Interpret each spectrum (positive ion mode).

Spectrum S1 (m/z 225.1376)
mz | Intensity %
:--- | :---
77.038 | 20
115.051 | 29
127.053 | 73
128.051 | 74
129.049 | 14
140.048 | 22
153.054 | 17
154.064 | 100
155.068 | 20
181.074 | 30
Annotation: Ion C15H17N2+, likely [M+H]+ of C15H16N2; structure open. Observed at 89 s.
Ranked candidates for C15H16N2 [M+H]+: 1-butyl-9H-pyrido[3,4-b]indole, CCCCc1nccc2c1[nH]c1ccccc12, p=0.23; 1-(2-methylpropyl)-9H-pyrido[3,4-b]indole, CC(C)Cc1nccc2c1[nH]c1ccccc12, p=0.17; something else, p=0.60

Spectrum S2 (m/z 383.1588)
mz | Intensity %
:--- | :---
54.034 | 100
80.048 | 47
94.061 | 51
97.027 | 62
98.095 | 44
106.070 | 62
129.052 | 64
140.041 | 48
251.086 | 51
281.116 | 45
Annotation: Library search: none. No confident formula. Small ions: 98.095 C6H12N+, 54.034 C3H4N+. Observed at 89 s.

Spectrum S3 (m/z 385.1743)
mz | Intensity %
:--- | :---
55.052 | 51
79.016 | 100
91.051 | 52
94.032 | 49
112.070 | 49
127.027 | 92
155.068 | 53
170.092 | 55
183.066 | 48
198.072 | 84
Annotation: Ion formula probably C21H25N2O5+. This ion alone may not settle the call. Observed at 92 s.

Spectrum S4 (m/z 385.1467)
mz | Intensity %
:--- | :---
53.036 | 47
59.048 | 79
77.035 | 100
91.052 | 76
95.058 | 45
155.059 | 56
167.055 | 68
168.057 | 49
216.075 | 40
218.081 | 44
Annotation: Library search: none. No confident formula. Small ions: 59.048 C3H7O+. Observed at 95 s.

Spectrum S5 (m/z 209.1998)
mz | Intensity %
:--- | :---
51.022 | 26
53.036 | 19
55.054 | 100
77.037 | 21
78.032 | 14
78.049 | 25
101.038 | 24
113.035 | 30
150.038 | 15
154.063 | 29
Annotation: Ion formula probably C13H25N2+. A better scan would help confirm this. Observed at 95 s.

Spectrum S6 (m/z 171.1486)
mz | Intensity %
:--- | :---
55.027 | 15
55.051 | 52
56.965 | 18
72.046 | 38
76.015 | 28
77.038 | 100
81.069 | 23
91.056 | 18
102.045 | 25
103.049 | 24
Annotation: The ion is C9H19N2O+. A better scan would help confirm this. Much of the strong signal is not assigned to this ion. Observed at 95 s.

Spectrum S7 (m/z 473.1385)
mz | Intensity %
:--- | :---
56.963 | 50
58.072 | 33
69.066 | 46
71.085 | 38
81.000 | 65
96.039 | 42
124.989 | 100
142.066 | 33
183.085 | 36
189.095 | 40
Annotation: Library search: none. No confident formula. Small ions: 71.085 C5H11+. Observed at 98 s.

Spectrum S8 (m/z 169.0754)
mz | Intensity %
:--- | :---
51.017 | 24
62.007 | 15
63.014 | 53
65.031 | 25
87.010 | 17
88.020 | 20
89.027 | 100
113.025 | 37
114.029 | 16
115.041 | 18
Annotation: The ion is C11H9N2+. A better scan would help confirm this. Much of the strong signal is not assigned to this ion. Observed at 99 s.

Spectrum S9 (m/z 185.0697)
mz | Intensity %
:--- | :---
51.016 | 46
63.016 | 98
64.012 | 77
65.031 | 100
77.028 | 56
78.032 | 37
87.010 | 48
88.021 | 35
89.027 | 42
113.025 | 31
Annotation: Ion formula probably C11H9N2O+. A better scan would help confirm this. Much of the strong signal is not assigned to this ion. Observed at 99 s.

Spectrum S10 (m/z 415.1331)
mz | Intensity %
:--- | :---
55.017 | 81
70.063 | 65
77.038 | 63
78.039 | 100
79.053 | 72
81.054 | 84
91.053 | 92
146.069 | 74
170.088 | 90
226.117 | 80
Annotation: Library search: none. No confident formula. Small ions: 55.017 C3H3O+. Observed at 100 s.

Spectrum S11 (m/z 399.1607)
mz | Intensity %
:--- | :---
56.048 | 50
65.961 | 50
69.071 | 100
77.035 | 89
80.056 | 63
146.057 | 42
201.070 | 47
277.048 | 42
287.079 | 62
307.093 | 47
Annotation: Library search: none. No confident formula. Observed at 101 s.

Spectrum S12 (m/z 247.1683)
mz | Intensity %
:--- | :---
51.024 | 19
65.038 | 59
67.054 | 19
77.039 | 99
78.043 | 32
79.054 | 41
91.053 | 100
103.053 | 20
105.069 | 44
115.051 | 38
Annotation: Ion C16H23O2+, likely [M+H]+ of C16H22O2; structure open. Observed at 102 s.

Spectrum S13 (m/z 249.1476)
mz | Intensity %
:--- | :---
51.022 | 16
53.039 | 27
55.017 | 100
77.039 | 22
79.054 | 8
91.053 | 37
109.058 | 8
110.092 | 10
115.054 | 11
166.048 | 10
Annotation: Ion C15H21O3+, likely [M+H]+ of C15H20O3; structure open. Observed at 105 s.

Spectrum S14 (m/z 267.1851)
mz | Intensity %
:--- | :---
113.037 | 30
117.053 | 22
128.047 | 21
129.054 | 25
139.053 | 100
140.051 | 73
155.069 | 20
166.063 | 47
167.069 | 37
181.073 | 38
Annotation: Probably not a sample metabolite as such: calcium adduct ion, CaC14H29NO+. Observed at 106 s.

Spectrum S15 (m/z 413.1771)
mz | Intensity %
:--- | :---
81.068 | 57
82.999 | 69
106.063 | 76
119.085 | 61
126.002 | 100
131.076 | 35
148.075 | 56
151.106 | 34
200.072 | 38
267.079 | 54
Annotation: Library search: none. No confident formula. Small ions: 151.106 C5H15N2O3+. Observed at 108 s.

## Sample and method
Species: Antarctic bacteria
Mass spectrometer: Agilent QTOF
Sample metadata: medium: M2
Study: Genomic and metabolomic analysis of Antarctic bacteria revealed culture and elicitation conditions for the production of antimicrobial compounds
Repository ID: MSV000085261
